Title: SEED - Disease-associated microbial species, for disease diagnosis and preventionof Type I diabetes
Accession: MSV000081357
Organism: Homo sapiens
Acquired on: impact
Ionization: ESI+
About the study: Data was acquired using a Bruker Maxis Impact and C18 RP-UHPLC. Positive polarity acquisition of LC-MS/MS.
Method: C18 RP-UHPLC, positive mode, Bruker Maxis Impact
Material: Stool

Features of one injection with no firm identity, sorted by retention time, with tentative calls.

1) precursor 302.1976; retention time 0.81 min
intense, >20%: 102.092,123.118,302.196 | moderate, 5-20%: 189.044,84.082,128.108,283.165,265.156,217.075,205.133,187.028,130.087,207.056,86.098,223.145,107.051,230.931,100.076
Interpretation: Ion formula probably C15H28NO5+. Class: Fatty Acyls. A better scan would help confirm this.
Peak assignments: 302.196 C15H28NO5+ precursor; 130.087 C6H12NO2+; 128.108 C7H14NO+; 123.118 C9H15+; 107.051 C7H7O+; 102.092 C5H12NO+; 100.076 C5H10NO+; 86.098 C5H12N+; 84.082 C5H10N+

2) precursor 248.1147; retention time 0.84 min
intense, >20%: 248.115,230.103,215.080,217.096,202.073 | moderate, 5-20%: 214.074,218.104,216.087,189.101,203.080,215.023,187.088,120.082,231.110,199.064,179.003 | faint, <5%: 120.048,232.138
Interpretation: Likely formula C11H13N5O2 ([M+H]+, ion C11H14N5O2+). A better scan would help confirm this.
Chance of each structure for C11H13N5O2 [M+H]+: 0.11 CC(CO)c1cn2c3nc[nH]c3c(=O)n(C)c2n1 (in silico); 0.89 not listed
Peak assignments: 248.115 C11H14N5O2+ precursor; 230.103 C11H12N5O+ (H2O lost); 218.104 C10H12N5O+ (CH2O lost); 214.074 C10H8N5O+ (CH6O lost); 202.073 C9H8N5O+ (C2H6O lost); 199.064 C10H7N4O+ (CH7NO lost); 120.082 C8H10N+

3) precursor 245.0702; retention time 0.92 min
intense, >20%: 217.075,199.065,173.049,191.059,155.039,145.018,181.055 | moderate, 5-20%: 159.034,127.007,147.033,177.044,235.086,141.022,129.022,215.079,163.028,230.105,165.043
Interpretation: Reads as metal adduct ion. A better scan would help confirm this.

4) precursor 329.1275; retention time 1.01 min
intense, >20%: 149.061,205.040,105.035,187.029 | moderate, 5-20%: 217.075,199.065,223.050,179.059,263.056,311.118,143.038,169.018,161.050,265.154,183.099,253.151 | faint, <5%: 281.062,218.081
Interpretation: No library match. Ranked ion formulas (unconfirmed): C13H21N4O4S+ (86% of fragment height).

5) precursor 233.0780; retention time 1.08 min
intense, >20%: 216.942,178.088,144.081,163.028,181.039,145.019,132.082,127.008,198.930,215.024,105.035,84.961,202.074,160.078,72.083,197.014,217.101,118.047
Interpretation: Ion formula probably C11H14NaO4+. Another ion of the same compound would help confirm this. Much of the strong signal is not assigned to this ion.

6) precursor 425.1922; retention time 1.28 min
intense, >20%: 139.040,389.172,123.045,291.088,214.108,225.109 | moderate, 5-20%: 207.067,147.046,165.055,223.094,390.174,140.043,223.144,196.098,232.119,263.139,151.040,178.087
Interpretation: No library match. Ranked ion formulas (unconfirmed): C20H29N2O8+ (96% of fragment height). Neutral losses: 2 H2O to 389.172.

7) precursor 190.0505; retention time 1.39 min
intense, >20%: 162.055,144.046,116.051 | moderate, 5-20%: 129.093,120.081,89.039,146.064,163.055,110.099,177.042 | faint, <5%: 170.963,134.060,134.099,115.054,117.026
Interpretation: Likely Kynurenic acid, O=C(O)c1cc(=O)c2ccccc2[nH]1 (C10H7NO3, [M+H]+). Class: Quinolines and derivatives.
Chance of each structure for C10H7NO3 [M+H]+: 0.76 Kynurenic acid, O=C(O)c1cc(=O)c2ccccc2[nH]1; 0.05 8-hydroxy-2-quinolinecarboxylic acid, O=C(O)c1ccc2cccc(O)c2n1; 0.19 not listed
Peak assignments: 162.055 C9H8NO2+ (CO lost); 144.046 C9H6NO+ (CH2O2 lost); 134.060 C8H8NO+ (C2O2 lost); 116.051 C8H6N+ (C2H2O3 lost); 115.054 C9H7+ (CHNO3 lost); 89.039 C7H5+

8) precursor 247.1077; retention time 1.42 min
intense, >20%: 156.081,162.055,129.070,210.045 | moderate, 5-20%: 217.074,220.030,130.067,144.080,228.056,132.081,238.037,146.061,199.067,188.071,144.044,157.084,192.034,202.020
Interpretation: Likely formula C13H14N2O3 ([M+H]+, ion C13H15N2O3+).
Chance of each structure for C13H14N2O3 [M+H]+: 0.07 O=C(O)C1Cc2c([nH]c3ccccc23)C(CO)N1; 0.04 NC1CCc2cccc3c2N(C1=O)C(C(=O)O)C3; 0.89 not listed
Peak assignments: 188.071 C11H10NO2+ (C2H5NO lost); 162.055 C9H8NO2+ (C4H7NO lost); 156.081 C11H10N+ (C2H5NO3 lost); 146.061 C9H8NO+; 144.080 C10H10N+; 144.044 C9H6NO+; 132.081 C9H10N+; 130.067 C9H8N+; 129.070 C10H9+

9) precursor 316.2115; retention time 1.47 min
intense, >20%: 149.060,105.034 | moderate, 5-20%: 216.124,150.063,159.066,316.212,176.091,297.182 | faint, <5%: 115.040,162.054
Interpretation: [M+H]+ of C16H29NO5; a weak lead is COC(=O)CCC(=O)OCCN1C(C)(C)CC(O)CC1(C)C or something close to it.
Chance of each structure for C16H29NO5 [M+H]+: 0.41 COC(=O)CCC(=O)OCCN1C(C)(C)CC(O)CC1(C)C; 0.07 C=C(CC(=O)OC)OOCCN1C(C)(C)CC(O)CC1(C)C; 0.05 COC(=O)CCC(=O)OCCN1C(C)(C)CCC(O)C1(C)C; 0.47 not listed
Peak assignments: 316.212 C16H30NO5+ precursor; 216.124 C10H18NO4+; 176.091 C7H14NO4+; 162.054 C9H8NO2+; 159.066 C7H11O4+; 149.060 C9H9O2+; 115.040 C5H7O3+; 105.034 C7H5O+

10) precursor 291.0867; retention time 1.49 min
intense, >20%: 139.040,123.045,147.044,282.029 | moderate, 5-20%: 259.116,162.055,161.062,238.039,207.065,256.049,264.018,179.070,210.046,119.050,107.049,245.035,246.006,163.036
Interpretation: [M+H]+ of C15H14O6; best candidate, uncertain: epicatechin, Oc1cc(O)c2c(c1)OC(c1ccc(O)c(O)c1)C(O)C2. Class: Flavonoids.
Chance of each structure for C15H14O6 [M+H]+: 0.52 epicatechin, Oc1cc(O)c2c(c1)OC(c1ccc(O)c(O)c1)C(O)C2; 0.05 3`,4,4`,5,7-Pentahydroxyflavan, Oc1cc(O)c2c(c1)OC(c1ccc(O)c(O)c1)CC2O; 0.43 not listed
Peak assignments: 207.065 C11H11O4+ (C4H4O2 lost); 179.070 C10H11O3+; 147.044 C9H7O2+; 139.040 C7H7O3+; 123.045 C7H7O2+; 119.050 C8H7O+; 107.049 C7H7O+

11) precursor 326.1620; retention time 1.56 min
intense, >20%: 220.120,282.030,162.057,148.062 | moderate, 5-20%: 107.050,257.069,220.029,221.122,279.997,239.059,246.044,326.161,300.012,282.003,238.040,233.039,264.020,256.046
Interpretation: A weak lead: CAR 7:1;O2, C14H25NO6, [M+Na]+. Another ion of the same compound would help confirm this.
Peak assignments: 326.161 C14H25NNaO6+ precursor; 220.120 C9H18NO5+; 162.057 C9H8NO2+; 148.062 C5H10NO4+; 107.050 C7H7O+

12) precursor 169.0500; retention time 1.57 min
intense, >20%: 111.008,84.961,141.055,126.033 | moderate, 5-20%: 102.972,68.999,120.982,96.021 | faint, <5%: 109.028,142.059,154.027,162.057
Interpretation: [M+H]+ of C8H8O4; best candidate, uncertain: 2,6-Dimethoxyquinone, COC1=CC(=O)C=C(OC)C1=O.
Chance of each structure for C8H8O4 [M+H]+: 0.58 2,6-Dimethoxyquinone, COC1=CC(=O)C=C(OC)C1=O; 0.14 2,5-Dimethoxy-1,4-benzoquinone, COC1=CC(=O)C(OC)=CC1=O; 0.05 4,5-dimethoxycyclohexa-3,5-diene-1,2-dione, COC1=CC(=O)C(=O)C=C1OC; 0.04 3,5-dimethoxycyclohexa-3,5-diene-1,2-dione, COC1=CC(=O)C(=O)C(OC)=C1; 0.19 not listed
Peak assignments: 141.055 C7H9O3+ (CO lost); 111.008 C5H3O3+ (C3H6O lost); 109.028 C6H5O2+ (C2H4O2 lost)

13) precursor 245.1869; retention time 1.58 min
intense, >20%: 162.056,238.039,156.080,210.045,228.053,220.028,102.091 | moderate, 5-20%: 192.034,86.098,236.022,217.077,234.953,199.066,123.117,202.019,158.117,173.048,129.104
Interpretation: Ion formula probably C12H25N2O3+. A better scan would help confirm this. Much of the strong signal is not assigned to this ion.

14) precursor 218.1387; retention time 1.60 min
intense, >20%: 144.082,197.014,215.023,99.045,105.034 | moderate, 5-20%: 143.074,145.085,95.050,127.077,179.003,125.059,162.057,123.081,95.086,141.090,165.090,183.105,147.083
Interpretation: Composition C10H20NO4+; not identified further.

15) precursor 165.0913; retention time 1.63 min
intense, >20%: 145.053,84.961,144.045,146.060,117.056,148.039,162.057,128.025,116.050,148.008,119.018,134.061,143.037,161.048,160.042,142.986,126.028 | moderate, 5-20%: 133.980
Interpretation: Ion formula probably C10H13O2+. A better scan would help confirm this. Much of the strong signal is not assigned to this ion.

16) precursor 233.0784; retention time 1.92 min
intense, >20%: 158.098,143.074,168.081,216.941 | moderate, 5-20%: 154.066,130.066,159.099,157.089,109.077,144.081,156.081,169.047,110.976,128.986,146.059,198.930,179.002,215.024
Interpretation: Composition C11H14NaO4+; not identified further. Another ion of the same compound would help confirm this. Much of the strong signal is not assigned to this ion.

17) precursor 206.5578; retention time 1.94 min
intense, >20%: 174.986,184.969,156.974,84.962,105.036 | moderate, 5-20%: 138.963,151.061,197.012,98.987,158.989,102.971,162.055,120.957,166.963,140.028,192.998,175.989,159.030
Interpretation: Reads as inorganic or metal-containing ion.

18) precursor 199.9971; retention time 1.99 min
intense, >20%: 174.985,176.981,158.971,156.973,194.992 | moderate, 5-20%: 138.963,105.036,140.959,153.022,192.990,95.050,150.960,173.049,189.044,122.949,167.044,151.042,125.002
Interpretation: Reads as inorganic or metal-containing ion.

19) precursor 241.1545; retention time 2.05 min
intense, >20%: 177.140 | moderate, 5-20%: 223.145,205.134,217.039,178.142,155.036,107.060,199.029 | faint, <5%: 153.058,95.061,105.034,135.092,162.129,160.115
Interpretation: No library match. Ranked ion formulas (unconfirmed): C12H21N2O3+ (62% of fragment height). If right, neutral C12H20N2O3, [M+H]+. If C12H21N2O3+: assigned ions: 223.145 C12H19N2O2+, 205.134 C12H17N2O+, 177.140 C11H17N2+, 162.129 C11H16N+, 135.092 C8H11N2+, 107.060 C6H7N2+, 105.034 C7H5O+, 95.061 C5H7N2+. Neutral losses: H2O to 223.145, 2 H2O to 205.134, CH2O2 + H2O to 177.140.

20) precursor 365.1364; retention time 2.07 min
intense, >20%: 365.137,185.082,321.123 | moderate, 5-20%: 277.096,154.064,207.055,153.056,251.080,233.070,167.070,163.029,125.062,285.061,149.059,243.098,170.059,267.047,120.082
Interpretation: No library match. Ranked ion formulas (unconfirmed): C17H21N2O7+ (93% of fragment height). Low-mass fragments fit 125.062 C7H9O2+.

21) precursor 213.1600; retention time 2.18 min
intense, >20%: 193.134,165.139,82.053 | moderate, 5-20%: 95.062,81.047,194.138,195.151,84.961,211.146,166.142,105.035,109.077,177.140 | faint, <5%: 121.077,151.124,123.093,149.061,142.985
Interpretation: Likely formula C11H20N2O2 ([M+H]+, ion C11H21N2O2+).

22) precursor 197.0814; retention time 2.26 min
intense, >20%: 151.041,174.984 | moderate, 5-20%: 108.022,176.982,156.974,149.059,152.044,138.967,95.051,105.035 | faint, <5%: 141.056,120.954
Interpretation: Ion formula probably C10H13O4+. Much of the strong signal is not assigned to this ion.

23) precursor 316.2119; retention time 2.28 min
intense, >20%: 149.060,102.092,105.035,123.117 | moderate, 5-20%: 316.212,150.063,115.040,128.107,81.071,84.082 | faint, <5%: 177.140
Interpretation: A weak lead: CAR 9:1;O, C16H29NO5, [M+H]+. A better scan would help confirm this.
Peak assignments: 316.212 C16H30NO5+ precursor; 149.060 C9H9O2+; 128.107 C7H14NO+; 123.117 C9H15+; 115.040 C5H7O3+; 105.035 C7H5O+; 102.092 C5H12NO+; 84.082 C5H10N+; 81.071 C6H9+

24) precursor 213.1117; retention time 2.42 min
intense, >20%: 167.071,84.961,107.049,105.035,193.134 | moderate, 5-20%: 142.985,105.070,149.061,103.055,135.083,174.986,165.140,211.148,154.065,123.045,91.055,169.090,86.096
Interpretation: Ion formula probably C11H17O4+.
Chance of each structure for C11H16O4 [M+H]+: 0.09 4-(3-hydroxypropyl)-2,6-dimethoxyphenol, COc1cc(CCCO)cc(OC)c1O; 0.03 5-(3-Hydroxypropyl)-2,3-dimethoxyphenol, COc1cc(CCCO)cc(O)c1OC; 0.88 not listed
Peak assignments: 167.071 C9H11O3+ (C2H6O lost); 149.061 C9H9O2+ (C2H8O2 lost); 135.083 C9H11O+ (C2H6O3 lost); 123.045 C7H7O2+ (C4H10O2 lost); 107.049 C7H7O+; 105.070 C8H9+; 105.035 C7H5O+; 103.055 C8H7+; 91.055 C7H7+

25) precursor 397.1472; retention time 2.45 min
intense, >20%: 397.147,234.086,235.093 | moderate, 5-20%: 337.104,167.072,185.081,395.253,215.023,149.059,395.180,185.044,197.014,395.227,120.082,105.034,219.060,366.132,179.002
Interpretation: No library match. Formula: undetermined. Neutral losses: C6H10O5 to 235.093.
